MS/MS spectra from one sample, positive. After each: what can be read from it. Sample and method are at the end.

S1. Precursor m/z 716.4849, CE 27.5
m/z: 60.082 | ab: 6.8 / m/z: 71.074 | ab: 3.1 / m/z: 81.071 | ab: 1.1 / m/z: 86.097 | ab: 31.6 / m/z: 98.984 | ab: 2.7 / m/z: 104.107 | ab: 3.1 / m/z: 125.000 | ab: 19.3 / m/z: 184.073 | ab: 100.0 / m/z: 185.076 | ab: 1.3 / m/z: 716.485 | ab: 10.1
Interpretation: Tentative formulas, best first: C38H71NO9P+, score 0.81. The first would be C38H70NO9P as [M+H]+. If C38H71NO9P+: assigned ions: 184.073 C5H15NO4P+, 125.000 C2H6O4P+, 86.097 C5H12N+, 60.082 C3H10N+.

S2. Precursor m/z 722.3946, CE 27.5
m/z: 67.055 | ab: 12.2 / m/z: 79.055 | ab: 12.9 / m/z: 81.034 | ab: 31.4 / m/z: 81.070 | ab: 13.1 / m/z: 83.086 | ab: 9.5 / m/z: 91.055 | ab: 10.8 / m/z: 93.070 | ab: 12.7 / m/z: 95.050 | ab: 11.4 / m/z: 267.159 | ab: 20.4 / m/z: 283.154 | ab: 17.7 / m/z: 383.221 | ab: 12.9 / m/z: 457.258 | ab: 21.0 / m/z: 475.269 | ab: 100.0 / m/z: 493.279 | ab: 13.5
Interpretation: Best ion formula, uncertain: C34H60NO15+. (p = 0.63).
Peak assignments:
383.221: C24H31O4+
283.154: C15H23O5+
267.159: C15H23O4+
95.050: C6H7O+
93.070: C7H9+
91.055: C7H7+
83.086: C6H11+
81.070: C6H9+
81.034: C5H5O+
79.055: C6H7+
67.055: C5H7+

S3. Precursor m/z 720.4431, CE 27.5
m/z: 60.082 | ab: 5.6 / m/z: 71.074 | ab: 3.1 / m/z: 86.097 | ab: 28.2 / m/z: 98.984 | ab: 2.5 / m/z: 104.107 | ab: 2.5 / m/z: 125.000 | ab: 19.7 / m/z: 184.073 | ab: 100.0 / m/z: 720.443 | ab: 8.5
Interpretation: Likely the lipid PC 28:3;O3 (C36H66NO11P, [M+H]+). (p = 0.74).
Peak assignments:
720.443: precursor
184.073: C5H15NO4P+
125.000: C2H6O4P+
86.097: C5H12N+
60.082: C3H10N+

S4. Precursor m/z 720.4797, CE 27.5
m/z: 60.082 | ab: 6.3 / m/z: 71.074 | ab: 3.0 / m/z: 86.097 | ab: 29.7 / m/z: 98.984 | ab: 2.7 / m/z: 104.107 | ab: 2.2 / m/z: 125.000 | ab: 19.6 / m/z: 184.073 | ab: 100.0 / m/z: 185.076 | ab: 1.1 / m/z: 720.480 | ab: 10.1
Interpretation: Best ion formula, uncertain: C37H71NO10P+. (p = 0.75).
Peak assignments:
720.480: precursor
184.073: C5H15NO4P+
125.000: C2H6O4P+
86.097: C5H12N+
60.082: C3H10N+

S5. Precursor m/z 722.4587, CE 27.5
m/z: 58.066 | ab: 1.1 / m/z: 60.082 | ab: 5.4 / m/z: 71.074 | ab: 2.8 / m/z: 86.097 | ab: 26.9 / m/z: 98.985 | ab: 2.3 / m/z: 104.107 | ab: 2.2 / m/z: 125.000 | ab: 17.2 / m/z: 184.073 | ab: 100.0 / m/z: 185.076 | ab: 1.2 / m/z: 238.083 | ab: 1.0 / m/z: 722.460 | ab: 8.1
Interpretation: Likely the lipid PC 28:2;O3 (C36H68NO11P, [M+H]+). (p = 0.70).
Peak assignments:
722.460: precursor
184.073: C5H15NO4P+
125.000: C2H6O4P+
86.097: C5H12N+
60.082: C3H10N+

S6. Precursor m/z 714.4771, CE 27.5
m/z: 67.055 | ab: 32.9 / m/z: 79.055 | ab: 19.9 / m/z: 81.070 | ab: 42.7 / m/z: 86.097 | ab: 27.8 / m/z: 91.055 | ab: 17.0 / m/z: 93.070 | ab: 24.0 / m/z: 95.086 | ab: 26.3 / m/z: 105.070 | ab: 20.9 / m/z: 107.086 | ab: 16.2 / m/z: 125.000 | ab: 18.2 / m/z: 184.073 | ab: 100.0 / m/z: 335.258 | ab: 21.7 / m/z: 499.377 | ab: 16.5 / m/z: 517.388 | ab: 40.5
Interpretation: By mass alone: 107.086 C8H11+, 105.070 C8H9+, 95.086 C7H11+, 93.070 C7H9+, 91.055 C7H7+, 86.097 C5H12N+, 81.070 C6H9+, 79.055 C6H7+.

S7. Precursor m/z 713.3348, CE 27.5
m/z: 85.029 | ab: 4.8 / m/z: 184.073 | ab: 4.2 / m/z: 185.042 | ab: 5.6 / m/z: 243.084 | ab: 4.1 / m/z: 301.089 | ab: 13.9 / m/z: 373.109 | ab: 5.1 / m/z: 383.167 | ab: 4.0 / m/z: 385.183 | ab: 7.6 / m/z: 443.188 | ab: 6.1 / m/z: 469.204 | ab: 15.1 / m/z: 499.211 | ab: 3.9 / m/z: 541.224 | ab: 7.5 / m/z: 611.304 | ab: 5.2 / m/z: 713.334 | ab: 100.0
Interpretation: Best ion formula, uncertain: C33H54NaO15+. (p = 0.63).
Peak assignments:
713.334: precursor
541.224: C24H38NaO12+
469.204: C21H34NaO10+
443.188: C19H32NaO10+
385.183: C17H30NaO8+
383.167: C17H28NaO8+
373.109: C14H22NaO10+
301.089: C11H18NaO8+
243.084: C9H16NaO6+
185.042: C6H10NaO5+
184.073: C9H12O4+•
85.029: C4H5O2+

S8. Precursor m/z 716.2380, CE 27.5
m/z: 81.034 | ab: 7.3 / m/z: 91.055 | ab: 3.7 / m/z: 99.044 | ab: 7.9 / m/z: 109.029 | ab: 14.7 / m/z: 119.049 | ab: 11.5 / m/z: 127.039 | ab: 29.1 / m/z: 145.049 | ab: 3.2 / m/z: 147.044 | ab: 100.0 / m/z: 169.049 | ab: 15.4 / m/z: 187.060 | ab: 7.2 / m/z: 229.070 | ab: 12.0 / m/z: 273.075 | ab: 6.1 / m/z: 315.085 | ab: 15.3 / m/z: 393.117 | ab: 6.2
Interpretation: Likely formula C31H38O18 ([M+NH4]+, ion C31H42NO18+). (p = 0.99).
Possible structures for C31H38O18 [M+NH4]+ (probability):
CC(=O)OCC1OC(OC2(COC(C)=O)OC(COC(=O)C=Cc3ccc(O)cc3)C(OC(C)=O)C2O)C(O)C(OC(C)=O)C1OC(C)=O (0.05)
CC(=O)OCC1OC(OC2(COC(C)=O)OC(COC(C)=O)C(OC(C)=O)C2OC(=O)C=Cc2ccc(O)cc2)C(OC(C)=O)C(O)C1O (0.05)
CC(=O)OCC1OC(OC2(COC(C)=O)OC(COC(C)=O)C(O)C2OC(=O)C=Cc2ccc(O)cc2)C(OC(C)=O)C(OC(C)=O)C1O (0.04)
not listed (0.86)
Peak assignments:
393.117: C19H21O9+
315.085: C17H15O6+
273.075: C15H13O5+
229.070: C10H13O6+
187.060: C8H11O5+
169.049: C8H9O4+
147.044: C9H7O2+
127.039: C6H7O3+
119.049: C8H7O+
109.029: C6H5O2+
99.044: C5H7O2+
81.034: C5H5O+

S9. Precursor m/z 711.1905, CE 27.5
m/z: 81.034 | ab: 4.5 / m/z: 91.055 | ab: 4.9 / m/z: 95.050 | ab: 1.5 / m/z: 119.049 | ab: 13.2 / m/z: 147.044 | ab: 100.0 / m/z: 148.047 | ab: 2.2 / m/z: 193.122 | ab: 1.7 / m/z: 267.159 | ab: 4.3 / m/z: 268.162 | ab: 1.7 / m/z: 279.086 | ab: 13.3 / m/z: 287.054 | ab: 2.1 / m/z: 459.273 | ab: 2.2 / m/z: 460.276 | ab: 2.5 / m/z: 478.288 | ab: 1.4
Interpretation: Best ion formula, uncertain: C35H35O16+. (p = 0.61).
Peak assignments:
279.086: C14H15O6+
267.159: C15H23O4+
147.044: C9H7O2+
119.049: C8H7O+
91.055: C7H7+
81.034: C5H5O+

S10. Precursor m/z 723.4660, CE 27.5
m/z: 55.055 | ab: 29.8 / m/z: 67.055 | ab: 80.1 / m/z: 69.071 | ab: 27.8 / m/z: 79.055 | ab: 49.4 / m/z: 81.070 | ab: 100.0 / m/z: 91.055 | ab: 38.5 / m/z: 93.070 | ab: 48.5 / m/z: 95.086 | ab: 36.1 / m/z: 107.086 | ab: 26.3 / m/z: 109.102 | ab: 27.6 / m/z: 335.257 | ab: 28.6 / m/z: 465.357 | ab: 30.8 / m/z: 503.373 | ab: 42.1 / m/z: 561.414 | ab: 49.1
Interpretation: Best ion formula, uncertain: C40H67O11+. (p = 0.56).
Peak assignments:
561.414: C34H57O6+
503.373: C31H51O5+
465.357: C28H49O5+
335.257: C21H35O3+
109.102: C8H13+
107.086: C8H11+
95.086: C7H11+
93.070: C7H9+
91.055: C7H7+
81.070: C6H9+
79.055: C6H7+
69.071: C5H9+
67.055: C5H7+
55.055: C4H7+

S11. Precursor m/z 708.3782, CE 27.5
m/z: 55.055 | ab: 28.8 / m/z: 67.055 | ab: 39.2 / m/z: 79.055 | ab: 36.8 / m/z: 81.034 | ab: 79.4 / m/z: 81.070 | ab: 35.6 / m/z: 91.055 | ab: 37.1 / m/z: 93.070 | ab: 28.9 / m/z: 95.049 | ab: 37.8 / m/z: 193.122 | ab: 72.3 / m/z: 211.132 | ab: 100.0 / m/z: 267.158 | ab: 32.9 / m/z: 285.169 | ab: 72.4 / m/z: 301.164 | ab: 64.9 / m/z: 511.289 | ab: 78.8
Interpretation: Likely formula C33H54O15 ([M+NH4]+, ion C33H58NO15+). (p = 0.88).
Peak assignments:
511.289: C27H43O9+
301.164: C15H25O6+
285.169: C15H25O5+
267.158: C15H23O4+
211.132: C12H19O3+
193.122: C12H17O2+
95.049: C6H7O+
93.070: C7H9+
91.055: C7H7+
81.070: C6H9+
81.034: C5H5O+
79.055: C6H7+
67.055: C5H7+
55.055: C4H7+

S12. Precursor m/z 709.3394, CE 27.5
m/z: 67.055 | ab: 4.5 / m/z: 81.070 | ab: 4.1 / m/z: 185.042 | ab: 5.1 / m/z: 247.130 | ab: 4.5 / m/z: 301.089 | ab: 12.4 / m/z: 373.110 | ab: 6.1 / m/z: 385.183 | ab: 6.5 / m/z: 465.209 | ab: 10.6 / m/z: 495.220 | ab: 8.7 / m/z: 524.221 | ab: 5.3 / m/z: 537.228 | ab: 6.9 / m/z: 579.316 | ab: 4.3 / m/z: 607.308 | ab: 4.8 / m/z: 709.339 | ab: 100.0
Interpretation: Best ion formula, uncertain: C34H54NaO14+. (p = 0.63).
Peak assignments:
709.339: precursor
607.308: C30H48NaO11+
524.221: C24H37NaO11+•
495.220: C23H36NaO10+
465.209: C22H34NaO9+
385.183: C17H30NaO8+
373.110: C14H22NaO10+
301.089: C11H18NaO8+
247.130: C13H20NaO3+
185.042: C6H10NaO5+
81.070: C6H9+
67.055: C5H7+

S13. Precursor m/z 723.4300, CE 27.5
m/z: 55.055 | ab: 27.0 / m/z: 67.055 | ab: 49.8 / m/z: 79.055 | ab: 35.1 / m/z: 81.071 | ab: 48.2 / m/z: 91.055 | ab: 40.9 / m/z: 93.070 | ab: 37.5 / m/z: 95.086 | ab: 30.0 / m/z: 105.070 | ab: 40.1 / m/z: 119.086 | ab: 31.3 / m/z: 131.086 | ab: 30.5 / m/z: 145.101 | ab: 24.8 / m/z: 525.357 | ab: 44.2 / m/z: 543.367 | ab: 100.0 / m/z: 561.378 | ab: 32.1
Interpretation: Losses from the precursor: C6H10O5 to 561.378, C6H12O6 to 543.367. By mass alone: 145.101 C11H13+, 131.086 C10H11+, 119.086 C9H11+, 105.070 C8H9+, 95.086 C7H11+, 93.070 C7H9+, 91.055 C7H7+, 81.071 C6H9+, 79.055 C6H7+.

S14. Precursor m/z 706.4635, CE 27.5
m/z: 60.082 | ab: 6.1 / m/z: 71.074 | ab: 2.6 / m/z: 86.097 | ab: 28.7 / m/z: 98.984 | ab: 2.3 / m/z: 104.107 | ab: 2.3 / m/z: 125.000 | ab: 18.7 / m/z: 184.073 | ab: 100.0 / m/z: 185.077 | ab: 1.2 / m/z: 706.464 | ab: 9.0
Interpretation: Ion formula C36H69NO10P+; adduct and structure open. (p = 0.98).
Peak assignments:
706.464: precursor
184.073: C5H15NO4P+
125.000: C2H6O4P+
86.097: C5H12N+
60.082: C3H10N+

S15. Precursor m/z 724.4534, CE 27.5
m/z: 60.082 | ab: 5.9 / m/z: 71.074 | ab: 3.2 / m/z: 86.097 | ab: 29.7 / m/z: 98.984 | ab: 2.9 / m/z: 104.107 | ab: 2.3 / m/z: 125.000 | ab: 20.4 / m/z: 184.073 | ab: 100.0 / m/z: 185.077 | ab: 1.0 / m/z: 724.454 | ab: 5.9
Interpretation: By mass alone: 86.097 C5H12N+. Tentative formulas, best first: C39H67NO9P+, score 0.49.

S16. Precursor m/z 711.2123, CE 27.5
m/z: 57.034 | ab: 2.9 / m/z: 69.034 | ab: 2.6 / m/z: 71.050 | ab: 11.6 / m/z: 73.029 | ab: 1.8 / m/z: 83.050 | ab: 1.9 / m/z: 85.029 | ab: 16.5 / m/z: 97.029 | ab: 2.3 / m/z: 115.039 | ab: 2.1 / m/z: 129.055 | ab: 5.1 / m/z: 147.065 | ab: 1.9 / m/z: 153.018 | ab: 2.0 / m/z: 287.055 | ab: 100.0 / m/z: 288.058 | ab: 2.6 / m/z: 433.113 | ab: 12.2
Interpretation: Likely formula C32H38O18 ([M+H]+, ion C32H39O18+). (p = 0.99).
Possible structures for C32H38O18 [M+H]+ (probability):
hermannioside B, CC1OC(Oc2cc(O)c3c(=O)c(OC4OCC(O)C(O)C4OC4OC(C)C(O)C(O)C4O)c(-c4ccc(O)cc4)oc3c2)C(O)C(O)C1O (0.14)
not listed (0.86)
Peak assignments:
433.113: C21H21O10+
287.055: C15H11O6+
129.055: C6H9O3+
85.029: C4H5O2+
71.050: C4H7O+

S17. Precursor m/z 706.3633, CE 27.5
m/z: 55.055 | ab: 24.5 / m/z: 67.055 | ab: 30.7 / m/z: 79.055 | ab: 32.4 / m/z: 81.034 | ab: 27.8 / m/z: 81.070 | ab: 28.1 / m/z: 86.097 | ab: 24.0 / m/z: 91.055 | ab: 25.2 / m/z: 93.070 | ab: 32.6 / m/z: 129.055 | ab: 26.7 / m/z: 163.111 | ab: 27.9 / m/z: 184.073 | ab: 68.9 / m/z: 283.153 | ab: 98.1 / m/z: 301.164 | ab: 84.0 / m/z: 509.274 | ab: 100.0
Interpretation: Tentative formulas, best first: C33H56NO15+, score 0.62. If C33H56NO15+: peaks explained: 509.274 C27H41O9+, 301.164 C15H25O6+, 283.153 C15H23O5+, 163.111 C11H15O+, 129.055 C6H9O3+, 93.070 C7H9+, 91.055 C7H7+, 81.070 C6H9+, 81.034 C5H5O+, 79.055 C6H7+, 67.055 C5H7+, 55.055 C4H7+.

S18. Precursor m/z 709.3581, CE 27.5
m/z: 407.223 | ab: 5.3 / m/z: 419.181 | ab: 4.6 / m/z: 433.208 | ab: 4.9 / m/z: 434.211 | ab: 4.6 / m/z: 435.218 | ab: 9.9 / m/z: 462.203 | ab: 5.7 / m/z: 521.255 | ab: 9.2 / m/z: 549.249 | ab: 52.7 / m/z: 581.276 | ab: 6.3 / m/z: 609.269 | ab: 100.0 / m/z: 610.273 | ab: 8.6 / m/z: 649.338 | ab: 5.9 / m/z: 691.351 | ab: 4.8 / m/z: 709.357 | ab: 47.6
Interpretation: Best ion formula, uncertain: C41H49N4O7+. (p = 0.83).
Possible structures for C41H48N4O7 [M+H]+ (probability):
CNCC(CNC)Oc1cc(C2Oc3c(ccc4c3C3(CCC(Cc5ccc(N)nc5)C3)Cc3cc(O)cc(OC)c3-4)C2COC(C)=O)ccc1O (0.15)
not listed (0.85)
Peak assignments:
709.357: precursor
691.351: C41H47N4O6+
649.338: C39H45N4O5+
609.269: C35H37N4O6+
581.276: C34H37N4O5+
549.249: C33H33N4O4+
462.203: C26H28N3O5+
434.211: C30H28NO2+
433.208: C21H29N4O6+
419.181: C21H27N2O7+

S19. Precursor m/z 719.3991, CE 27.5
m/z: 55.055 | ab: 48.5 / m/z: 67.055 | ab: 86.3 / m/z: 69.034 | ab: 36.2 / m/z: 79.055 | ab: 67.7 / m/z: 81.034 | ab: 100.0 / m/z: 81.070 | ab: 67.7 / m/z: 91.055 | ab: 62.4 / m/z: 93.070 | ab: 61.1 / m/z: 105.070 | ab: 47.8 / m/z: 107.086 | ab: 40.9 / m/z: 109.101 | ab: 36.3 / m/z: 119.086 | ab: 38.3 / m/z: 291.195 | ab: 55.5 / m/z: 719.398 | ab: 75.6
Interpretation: By mass alone: 119.086 C9H11+, 109.101 C8H13+, 107.086 C8H11+, 105.070 C8H9+, 93.070 C7H9+, 91.055 C7H7+, 81.070 C6H9+, 81.034 C5H5O+, 79.055 C6H7+, 69.034 C4H5O+, 67.055 C5H7+.

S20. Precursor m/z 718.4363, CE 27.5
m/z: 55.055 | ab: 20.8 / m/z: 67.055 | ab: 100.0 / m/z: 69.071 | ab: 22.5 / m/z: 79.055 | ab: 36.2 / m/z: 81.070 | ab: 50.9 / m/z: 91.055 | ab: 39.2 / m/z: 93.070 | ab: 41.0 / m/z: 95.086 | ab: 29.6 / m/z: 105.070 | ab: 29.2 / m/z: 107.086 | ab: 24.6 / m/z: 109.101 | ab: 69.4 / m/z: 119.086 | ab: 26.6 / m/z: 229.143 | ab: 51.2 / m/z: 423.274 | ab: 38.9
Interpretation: Likely formula C36H60O13 ([M+NH4]+, ion C36H64NO13+). (p = 0.76).
Peak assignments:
423.274: C24H39O6+
229.143: C12H21O4+
119.086: C9H11+
109.101: C8H13+
107.086: C8H11+
105.070: C8H9+
95.086: C7H11+
93.070: C7H9+
91.055: C7H7+
81.070: C6H9+
79.055: C6H7+
69.071: C5H9+
67.055: C5H7+
55.055: C4H7+

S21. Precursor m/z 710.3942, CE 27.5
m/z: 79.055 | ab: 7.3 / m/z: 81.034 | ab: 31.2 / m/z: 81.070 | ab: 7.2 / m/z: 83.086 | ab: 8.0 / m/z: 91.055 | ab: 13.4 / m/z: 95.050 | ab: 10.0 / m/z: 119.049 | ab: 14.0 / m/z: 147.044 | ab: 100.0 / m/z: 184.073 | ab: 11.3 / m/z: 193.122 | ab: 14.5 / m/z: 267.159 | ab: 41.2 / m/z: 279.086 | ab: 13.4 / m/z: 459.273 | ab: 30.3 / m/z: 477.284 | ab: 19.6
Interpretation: By mass alone: 95.050 C6H7O+, 91.055 C7H7+, 83.086 C6H11+, 81.070 C6H9+, 81.034 C5H5O+, 79.055 C6H7+.

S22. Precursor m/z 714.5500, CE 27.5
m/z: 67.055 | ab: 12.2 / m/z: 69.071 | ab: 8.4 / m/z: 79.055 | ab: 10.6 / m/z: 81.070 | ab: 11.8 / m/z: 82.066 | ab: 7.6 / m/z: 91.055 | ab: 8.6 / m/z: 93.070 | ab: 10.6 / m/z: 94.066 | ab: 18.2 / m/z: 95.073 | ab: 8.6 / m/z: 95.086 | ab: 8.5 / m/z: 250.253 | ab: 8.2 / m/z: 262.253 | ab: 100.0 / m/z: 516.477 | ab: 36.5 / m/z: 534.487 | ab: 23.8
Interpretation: Tentatively the lipid HexCer 34:2;O3 (C40H75NO9, [M+H]+). (p = 0.61).
Peak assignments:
534.487: C34H64NO3+
516.477: C34H62NO2+
262.253: C18H32N+
250.253: C17H32N+
95.086: C7H11+
94.066: C6H8N+
93.070: C7H9+
91.055: C7H7+
82.066: C5H8N+
81.070: C6H9+
79.055: C6H7+
69.071: C5H9+
67.055: C5H7+

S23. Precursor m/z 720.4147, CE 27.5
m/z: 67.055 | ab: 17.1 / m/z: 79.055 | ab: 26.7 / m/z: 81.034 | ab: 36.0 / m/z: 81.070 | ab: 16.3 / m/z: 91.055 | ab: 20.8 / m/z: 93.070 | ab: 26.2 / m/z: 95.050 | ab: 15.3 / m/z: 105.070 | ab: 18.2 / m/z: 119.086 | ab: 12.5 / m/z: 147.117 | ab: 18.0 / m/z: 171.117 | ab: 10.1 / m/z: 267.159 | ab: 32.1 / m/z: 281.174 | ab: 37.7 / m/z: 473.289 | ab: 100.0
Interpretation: Best ion formula, uncertain: C35H62NO14+. (p = 0.81).
Peak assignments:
281.174: C16H25O4+
267.159: C15H23O4+
171.117: C13H15+
147.117: C11H15+
119.086: C9H11+
105.070: C8H9+
95.050: C6H7O+
93.070: C7H9+
91.055: C7H7+
81.070: C6H9+
81.034: C5H5O+
79.055: C6H7+
67.055: C5H7+

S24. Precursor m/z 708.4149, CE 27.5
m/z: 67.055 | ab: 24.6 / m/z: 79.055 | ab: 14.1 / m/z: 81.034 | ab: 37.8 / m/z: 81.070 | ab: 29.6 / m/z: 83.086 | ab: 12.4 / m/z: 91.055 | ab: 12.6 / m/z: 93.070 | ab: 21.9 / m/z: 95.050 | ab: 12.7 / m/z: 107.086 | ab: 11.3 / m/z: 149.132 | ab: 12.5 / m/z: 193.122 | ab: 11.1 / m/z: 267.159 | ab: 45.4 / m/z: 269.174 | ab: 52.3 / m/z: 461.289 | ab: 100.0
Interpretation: Best ion formula, uncertain: C34H62NO14+. (p = 0.77).
Peak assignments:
269.174: C15H25O4+
267.159: C15H23O4+
193.122: C12H17O2+
149.132: C11H17+
107.086: C8H11+
95.050: C6H7O+
93.070: C7H9+
91.055: C7H7+
83.086: C6H11+
81.070: C6H9+
81.034: C5H5O+
79.055: C6H7+
67.055: C5H7+

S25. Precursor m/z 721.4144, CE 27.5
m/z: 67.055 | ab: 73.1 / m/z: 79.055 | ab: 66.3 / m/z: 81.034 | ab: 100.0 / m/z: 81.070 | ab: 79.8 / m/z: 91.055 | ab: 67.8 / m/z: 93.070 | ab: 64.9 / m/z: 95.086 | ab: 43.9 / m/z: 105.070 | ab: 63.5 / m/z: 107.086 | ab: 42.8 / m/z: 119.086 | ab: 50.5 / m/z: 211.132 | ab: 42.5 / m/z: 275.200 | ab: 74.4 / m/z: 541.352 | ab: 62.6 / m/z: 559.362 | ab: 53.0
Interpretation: Likely formula C39H60O12 ([M+H]+, ion C39H61O12+). (p = 0.75).
Peak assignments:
559.362: C33H51O7+
541.352: C33H49O6+
275.200: C18H27O2+
211.132: C12H19O3+
119.086: C9H11+
107.086: C8H11+
105.070: C8H9+
95.086: C7H11+
93.070: C7H9+
91.055: C7H7+
81.070: C6H9+
81.034: C5H5O+
79.055: C6H7+
67.055: C5H7+

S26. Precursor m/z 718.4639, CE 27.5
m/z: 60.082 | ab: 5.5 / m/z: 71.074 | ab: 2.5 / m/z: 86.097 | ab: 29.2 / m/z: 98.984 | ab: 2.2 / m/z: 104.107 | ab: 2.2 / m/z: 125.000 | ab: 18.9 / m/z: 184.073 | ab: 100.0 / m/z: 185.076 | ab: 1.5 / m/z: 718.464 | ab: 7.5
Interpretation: Tentative formulas, best first: C37H69NO10P+, score 0.69. The first would be C37H68NO10P as [M+H]+. If C37H69NO10P+: peaks explained: 184.073 C5H15NO4P+, 125.000 C2H6O4P+, 86.097 C5H12N+, 60.082 C3H10N+.

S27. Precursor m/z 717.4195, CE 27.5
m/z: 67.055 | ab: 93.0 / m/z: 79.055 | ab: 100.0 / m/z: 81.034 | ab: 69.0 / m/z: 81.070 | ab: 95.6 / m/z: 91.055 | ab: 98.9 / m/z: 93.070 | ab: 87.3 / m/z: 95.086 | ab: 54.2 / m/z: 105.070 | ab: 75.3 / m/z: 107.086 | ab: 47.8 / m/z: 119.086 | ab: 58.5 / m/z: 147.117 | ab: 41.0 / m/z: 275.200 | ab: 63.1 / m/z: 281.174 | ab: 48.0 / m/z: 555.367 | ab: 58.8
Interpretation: Losses from the precursor: C6H10O5 to 555.367. Tentative formulas, best first: C40H61O11+, score 0.61. The first would be C40H60O11 as [M+H]+. If C40H61O11+: fragments: 555.367 C34H51O6+, 281.174 C16H25O4+, 275.200 C18H27O2+, 147.117 C11H15+, 119.086 C9H11+, 107.086 C8H11+, 105.070 C8H9+, 95.086 C7H11+, 93.070 C7H9+, 91.055 C7H7+, 81.070 C6H9+, 81.034 C5H5O+, 79.055 C6H7+, 67.055 C5H7+. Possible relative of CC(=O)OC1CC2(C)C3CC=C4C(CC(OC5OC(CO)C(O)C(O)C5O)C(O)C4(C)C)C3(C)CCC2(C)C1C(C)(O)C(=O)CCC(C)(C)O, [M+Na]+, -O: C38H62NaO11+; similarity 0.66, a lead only.

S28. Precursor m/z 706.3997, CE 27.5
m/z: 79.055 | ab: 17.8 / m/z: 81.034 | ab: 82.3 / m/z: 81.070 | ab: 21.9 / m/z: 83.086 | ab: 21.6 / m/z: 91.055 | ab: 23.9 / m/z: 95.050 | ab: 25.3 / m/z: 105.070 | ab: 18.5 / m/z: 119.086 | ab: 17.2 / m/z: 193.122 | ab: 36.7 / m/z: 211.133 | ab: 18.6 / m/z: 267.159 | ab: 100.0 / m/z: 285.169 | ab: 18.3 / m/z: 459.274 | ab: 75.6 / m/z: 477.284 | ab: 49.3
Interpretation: Likely formula C34H56O14 ([M+NH4]+, ion C34H60NO14+). (p = 0.78).
Peak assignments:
285.169: C15H25O5+
267.159: C15H23O4+
211.133: C12H19O3+
193.122: C12H17O2+
119.086: C9H11+
105.070: C8H9+
95.050: C6H7O+
91.055: C7H7+
83.086: C6H11+
81.070: C6H9+
81.034: C5H5O+
79.055: C6H7+

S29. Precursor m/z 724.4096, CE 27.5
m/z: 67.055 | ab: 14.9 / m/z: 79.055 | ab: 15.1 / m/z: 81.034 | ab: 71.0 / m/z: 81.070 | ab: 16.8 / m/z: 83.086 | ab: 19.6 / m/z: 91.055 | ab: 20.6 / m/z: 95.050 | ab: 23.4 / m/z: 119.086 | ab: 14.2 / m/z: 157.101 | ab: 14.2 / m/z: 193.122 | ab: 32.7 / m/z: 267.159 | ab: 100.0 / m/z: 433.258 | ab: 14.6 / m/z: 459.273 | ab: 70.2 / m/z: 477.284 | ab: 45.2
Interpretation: By mass alone: 157.101 C12H13+, 119.086 C9H11+, 95.050 C6H7O+, 91.055 C7H7+, 83.086 C6H11+, 81.070 C6H9+, 81.034 C5H5O+, 79.055 C6H7+.
